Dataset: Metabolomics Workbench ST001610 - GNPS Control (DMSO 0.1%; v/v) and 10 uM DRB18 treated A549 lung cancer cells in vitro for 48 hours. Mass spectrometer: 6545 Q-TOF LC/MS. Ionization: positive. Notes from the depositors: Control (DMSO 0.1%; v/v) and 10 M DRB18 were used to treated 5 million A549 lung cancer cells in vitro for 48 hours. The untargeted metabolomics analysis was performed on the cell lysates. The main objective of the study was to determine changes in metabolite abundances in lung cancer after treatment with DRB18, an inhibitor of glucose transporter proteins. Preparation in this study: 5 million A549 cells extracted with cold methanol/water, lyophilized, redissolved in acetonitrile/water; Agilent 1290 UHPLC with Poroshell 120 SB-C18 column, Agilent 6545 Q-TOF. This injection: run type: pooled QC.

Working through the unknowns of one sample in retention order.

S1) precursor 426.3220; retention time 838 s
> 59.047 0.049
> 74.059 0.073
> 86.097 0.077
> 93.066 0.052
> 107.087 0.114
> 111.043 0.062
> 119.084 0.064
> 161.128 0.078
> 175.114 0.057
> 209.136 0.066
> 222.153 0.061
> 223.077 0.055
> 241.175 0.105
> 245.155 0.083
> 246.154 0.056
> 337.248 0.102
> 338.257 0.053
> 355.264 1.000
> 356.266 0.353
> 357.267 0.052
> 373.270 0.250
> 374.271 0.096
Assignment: Likely cholic acid, CC(CCC(=O)O)C1CCC2C3C(O)CC4CC(O)CCC4(C)C3CC(O)C12C or a close isomer (C24H40O5, [M+NH4]+). Class: Steroids and steroid derivatives.
Ranked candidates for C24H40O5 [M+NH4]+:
- cholic acid, CC(CCC(=O)O)C1CCC2C3C(O)CC4CC(O)CCC4(C)C3CC(O)C12C (28%)
- 1beta,3alpha,7alpha-Trihydroxy-5beta-cholan-24-oic Acid, CC(CCC(=O)O)C1CCC2C3C(O)CC4CC(O)CC(O)C4(C)C3CCC12C (6%)
- 1,3,12-Trihydroxycholan-24-oic acid, CC(CCC(=O)O)C1CCC2C3CCC4CC(O)CC(O)C4(C)C3CC(O)C12C (5%)
- CC(CCC(=O)O)C1CC(O)C2C3CCC4CC(O)CCC4(C)C3C(O)CC12C (4%)
- avicholic acid, CC(CCC(=O)O)C1C(O)CC2C3C(O)CC4CC(O)CCC4(C)C3CCC21C (3%)
- not listed (54%)
Peaks:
- m/z 355.264 C24H35O2+ (H9NO3 lost)
- m/z 111.043 C6H7O2+

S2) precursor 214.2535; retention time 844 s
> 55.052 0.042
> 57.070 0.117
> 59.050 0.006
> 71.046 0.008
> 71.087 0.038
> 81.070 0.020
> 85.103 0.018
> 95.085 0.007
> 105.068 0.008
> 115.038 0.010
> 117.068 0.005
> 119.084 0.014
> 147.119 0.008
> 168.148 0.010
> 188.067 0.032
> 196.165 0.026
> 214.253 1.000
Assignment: Ion formula C14H32N+; adduct and structure open.

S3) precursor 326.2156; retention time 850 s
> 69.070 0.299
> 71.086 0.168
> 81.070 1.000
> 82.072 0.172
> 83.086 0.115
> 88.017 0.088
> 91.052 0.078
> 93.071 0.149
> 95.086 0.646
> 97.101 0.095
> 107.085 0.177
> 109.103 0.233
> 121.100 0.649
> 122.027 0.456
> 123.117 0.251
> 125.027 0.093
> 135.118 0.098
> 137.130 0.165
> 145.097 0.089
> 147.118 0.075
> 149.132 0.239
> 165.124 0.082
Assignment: [M+H]+ of C18H31NO2S; best candidate, uncertain: S-farnesylcysteine, CC(C)=CCCC(C)=CCCC(C)=CCSCC(N)C(=O)O. Class: Prenol lipids.
Ranked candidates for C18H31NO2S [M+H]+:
- S-farnesylcysteine, CC(C)=CCCC(C)=CCCC(C)=CCSCC(N)C(=O)O (67%)
- CC(C)=CCCC(C)=CCCC(C)=CCNC(CS)C(=O)O (8%)
- not listed (25%)
Peaks:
- m/z 149.132 C11H17+ (C7H15NO2S lost)
- m/z 147.118 C11H15+ (C7H17NO2S lost)
- m/z 123.117 C9H15+
- m/z 122.027 C3H8NO2S+
- m/z 121.100 C9H13+
- m/z 107.085 C8H11+
- m/z 97.101 C7H13+
- m/z 95.086 C7H11+
- m/z 83.086 C6H11+
- m/z 81.070 C6H9+
- m/z 71.086 C5H11+
- m/z 69.070 C5H9+

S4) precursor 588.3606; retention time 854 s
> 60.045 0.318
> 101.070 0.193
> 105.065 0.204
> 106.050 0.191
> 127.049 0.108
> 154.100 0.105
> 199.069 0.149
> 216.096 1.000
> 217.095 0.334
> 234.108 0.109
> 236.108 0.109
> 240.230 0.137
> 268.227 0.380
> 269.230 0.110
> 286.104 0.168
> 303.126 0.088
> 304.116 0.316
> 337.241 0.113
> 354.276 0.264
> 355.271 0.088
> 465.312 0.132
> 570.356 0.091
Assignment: Small ions: 106.050 C3H8NO3+, 105.065 C3H9N2O2+, 60.045 C2H6NO+.

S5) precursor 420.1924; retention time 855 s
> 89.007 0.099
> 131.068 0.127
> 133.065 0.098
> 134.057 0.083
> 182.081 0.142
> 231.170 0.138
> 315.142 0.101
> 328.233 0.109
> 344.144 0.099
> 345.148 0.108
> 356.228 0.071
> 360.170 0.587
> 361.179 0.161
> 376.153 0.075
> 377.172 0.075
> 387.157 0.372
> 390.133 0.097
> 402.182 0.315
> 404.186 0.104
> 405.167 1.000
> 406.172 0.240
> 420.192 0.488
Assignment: Likely formula C24H25N3O4 ([M+H]+, ion C24H26N3O4+).
Peaks:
- m/z 420.192 C24H26N3O4+ (precursor)
- m/z 405.167 C23H23N3O4+•
- m/z 402.182 C24H24N3O3+ (H2O lost)
- m/z 387.157 C23H21N3O3+•
- m/z 376.153 C23H22NO4+ (CH4N2 lost)
- m/z 360.170 C22H22N3O2+ (C2H4O2 lost)
- m/z 345.148 C23H21O3+ (CH5N3O lost)
- m/z 182.081 C9H12NO3+
- m/z 133.065 C9H9O+

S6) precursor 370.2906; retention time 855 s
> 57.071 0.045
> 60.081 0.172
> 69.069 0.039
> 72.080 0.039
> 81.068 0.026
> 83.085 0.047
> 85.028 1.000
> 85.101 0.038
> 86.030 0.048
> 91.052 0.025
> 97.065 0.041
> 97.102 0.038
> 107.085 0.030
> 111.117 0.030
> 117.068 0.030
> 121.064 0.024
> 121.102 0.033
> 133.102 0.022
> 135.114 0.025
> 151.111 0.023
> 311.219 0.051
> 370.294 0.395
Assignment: Small ions: 85.028 C4H5O2+, 60.081 C3H10N+. Possible markers: 85.028 (the acylcarnitine marker).

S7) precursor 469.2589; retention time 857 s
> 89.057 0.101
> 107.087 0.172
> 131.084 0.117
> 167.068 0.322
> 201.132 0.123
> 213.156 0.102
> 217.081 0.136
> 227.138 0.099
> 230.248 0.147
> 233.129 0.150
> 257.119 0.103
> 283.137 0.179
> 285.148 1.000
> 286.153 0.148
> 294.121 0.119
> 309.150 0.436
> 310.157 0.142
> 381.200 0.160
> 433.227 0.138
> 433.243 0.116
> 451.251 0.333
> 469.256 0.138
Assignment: Unknown.

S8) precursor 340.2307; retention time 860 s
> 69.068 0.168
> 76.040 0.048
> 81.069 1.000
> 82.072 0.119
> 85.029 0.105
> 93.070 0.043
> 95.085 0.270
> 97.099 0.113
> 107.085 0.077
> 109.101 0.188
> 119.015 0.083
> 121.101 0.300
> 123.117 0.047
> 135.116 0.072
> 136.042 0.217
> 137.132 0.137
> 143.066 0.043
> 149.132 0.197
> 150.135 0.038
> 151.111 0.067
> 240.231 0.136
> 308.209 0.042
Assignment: Likely S-[(2E,6E)-farnesyl]-cysteine methyl ester, COC(=O)C(N)CSCC=C(C)CCC=C(C)CCC=C(C)C (C19H33NO2S, [M+H]+). Class: Prenol lipids.
Ranked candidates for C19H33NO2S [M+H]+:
- S-[(2E,6E)-farnesyl]-cysteine methyl ester, COC(=O)C(N)CSCC=C(C)CCC=C(C)CCC=C(C)C (73%)
- not listed (27%)
Peaks:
- m/z 151.111 C10H15O+ (C9H19NOS lost)
- m/z 149.132 C11H17+ (C8H17NO2S lost)
- m/z 137.132 C10H17+
- m/z 136.042 C4H10NO2S+
- m/z 123.117 C9H15+
- m/z 121.101 C9H13+
- m/z 119.015 C4H7O2S+
- m/z 109.101 C8H13+
- m/z 107.085 C8H11+
- m/z 95.085 C7H11+
- m/z 93.070 C7H9+
- m/z 85.029 C4H5O2+
- m/z 81.069 C6H9+
- m/z 76.040 C2H6NO2+

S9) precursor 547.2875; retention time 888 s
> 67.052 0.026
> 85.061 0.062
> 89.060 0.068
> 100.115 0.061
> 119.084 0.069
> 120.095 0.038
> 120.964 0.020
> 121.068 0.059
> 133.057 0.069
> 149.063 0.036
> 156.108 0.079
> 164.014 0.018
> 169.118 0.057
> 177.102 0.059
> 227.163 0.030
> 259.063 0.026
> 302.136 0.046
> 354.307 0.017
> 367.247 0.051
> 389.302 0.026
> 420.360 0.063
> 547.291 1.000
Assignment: Ion formula probably C25H48KO10+. This ion alone may not settle the call.

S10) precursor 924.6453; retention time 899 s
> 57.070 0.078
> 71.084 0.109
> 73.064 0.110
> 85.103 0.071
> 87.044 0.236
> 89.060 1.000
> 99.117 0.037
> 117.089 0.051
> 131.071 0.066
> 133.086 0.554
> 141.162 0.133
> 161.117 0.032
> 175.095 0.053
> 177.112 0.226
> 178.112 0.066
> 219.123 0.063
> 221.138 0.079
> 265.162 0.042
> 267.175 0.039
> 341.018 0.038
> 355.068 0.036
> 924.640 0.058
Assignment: [M+NH4]+ of C44H90O18; a weak lead is CCCCCCCCCCOCCOCCOCCOCCOCCOCCOCCOCCOCCOCCOCCOCCOCCOCCOCCOCCOCCO or something close to it.
Ranked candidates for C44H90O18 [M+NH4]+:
- CCCCCCCCCCOCCOCCOCCOCCOCCOCCOCCOCCOCCOCCOCCOCCOCCOCCOCCOCCOCCO (41%)
- not listed (59%)
Peaks:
- m/z 924.640 C44H94NO18+ (precursor)
- m/z 221.138 C10H21O5+
- m/z 219.123 C10H19O5+
- m/z 177.112 C8H17O4+
- m/z 133.086 C6H13O3+
- m/z 89.060 C4H9O2+
- m/z 87.044 C4H7O2+
- m/z 73.064 C4H9O+
- m/z 57.070 C4H9+

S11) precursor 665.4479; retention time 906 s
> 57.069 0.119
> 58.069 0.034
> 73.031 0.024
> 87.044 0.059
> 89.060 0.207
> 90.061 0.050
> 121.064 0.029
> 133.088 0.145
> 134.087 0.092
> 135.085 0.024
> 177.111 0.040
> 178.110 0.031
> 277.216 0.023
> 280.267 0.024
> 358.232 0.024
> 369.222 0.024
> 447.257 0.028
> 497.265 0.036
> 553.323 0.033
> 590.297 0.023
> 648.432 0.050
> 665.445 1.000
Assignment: Ion formula probably C32H66NaO12+. This ion alone may not settle the call.

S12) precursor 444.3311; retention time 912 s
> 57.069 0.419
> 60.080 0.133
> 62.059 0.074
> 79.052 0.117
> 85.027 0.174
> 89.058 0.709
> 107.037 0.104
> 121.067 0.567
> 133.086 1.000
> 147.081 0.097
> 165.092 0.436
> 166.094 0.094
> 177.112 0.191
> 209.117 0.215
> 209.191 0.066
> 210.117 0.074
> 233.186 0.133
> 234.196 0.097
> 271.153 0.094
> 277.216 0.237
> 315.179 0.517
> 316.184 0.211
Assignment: Small ions: 165.092 C10H13O2+, 133.086 C6H13O3+. Possible markers: 133.086 (polyethylene glycol unit).

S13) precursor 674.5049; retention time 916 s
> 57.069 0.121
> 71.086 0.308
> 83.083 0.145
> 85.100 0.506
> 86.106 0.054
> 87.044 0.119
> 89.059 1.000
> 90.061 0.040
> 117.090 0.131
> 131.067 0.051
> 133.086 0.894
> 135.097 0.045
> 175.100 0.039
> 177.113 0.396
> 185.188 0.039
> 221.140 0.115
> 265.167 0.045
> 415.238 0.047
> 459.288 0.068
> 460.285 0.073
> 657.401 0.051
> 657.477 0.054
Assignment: [M+NH4]+ of C33H68O12; a weak lead is CCCCCCCCCCCOCCOCCOCCOCCOCCOCCOCCOCCOCCOCCOCCO or something close to it. Class: Organooxygen compounds.
Ranked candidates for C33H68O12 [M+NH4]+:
- CCCCCCCCCCCOCCOCCOCCOCCOCCOCCOCCOCCOCCOCCOCCO (63%)
- not listed (37%)
Peaks:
- m/z 657.477 C33H69O12+ (NH3 lost)
- m/z 221.140 C13H19NO2+•
- m/z 177.113 C8H17O4+
- m/z 133.086 C6H13O3+
- m/z 89.059 C4H9O2+
- m/z 87.044 C4H7O2+
- m/z 85.100 C6H13+
- m/z 71.086 C5H11+
- m/z 57.069 C4H9+

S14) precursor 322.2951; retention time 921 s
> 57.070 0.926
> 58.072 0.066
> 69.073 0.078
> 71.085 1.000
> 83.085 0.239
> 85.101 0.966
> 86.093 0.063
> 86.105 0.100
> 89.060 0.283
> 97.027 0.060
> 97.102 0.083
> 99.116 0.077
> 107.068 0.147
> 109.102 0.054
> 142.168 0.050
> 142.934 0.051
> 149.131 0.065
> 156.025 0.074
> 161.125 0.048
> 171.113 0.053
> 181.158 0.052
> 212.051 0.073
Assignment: Likely formula C17H36O4 ([M+NH4]+, ion C17H40NO4+). Class: Organooxygen compounds.
Ranked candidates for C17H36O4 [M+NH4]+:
- 2-[2-[2-(8-methyldecoxy)ethoxy]ethoxy]ethanol, CCC(C)CCCCCCCOCCOCCOCCO (7%)
- 2-[2-(2-undecoxyethoxy)ethoxy]ethanol, CCCCCCCCCCCOCCOCCOCCO (5%)
- not listed (88%)
Peaks:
- m/z 109.102 C8H13+
- m/z 99.116 C7H15+
- m/z 85.101 C6H13+
- m/z 83.085 C6H11+
- m/z 71.085 C5H11+
- m/z 57.070 C4H9+

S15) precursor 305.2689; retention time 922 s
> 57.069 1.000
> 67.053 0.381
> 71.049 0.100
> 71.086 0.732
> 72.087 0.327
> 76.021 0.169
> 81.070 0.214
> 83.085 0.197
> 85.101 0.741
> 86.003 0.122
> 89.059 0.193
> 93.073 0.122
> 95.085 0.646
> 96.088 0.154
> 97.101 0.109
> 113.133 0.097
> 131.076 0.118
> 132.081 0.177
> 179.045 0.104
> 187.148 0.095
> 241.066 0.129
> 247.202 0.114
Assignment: Likely formula C17H36O4 ([M+H]+, ion C17H37O4+).
Peaks:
- m/z 113.133 C8H17+ (C9H20O4 lost)
- m/z 97.101 C7H13+
- m/z 95.085 C7H11+
- m/z 85.101 C6H13+
- m/z 83.085 C6H11+
- m/z 81.070 C6H9+
- m/z 71.086 C5H11+
- m/z 71.049 C4H7O+
- m/z 57.069 C4H9+
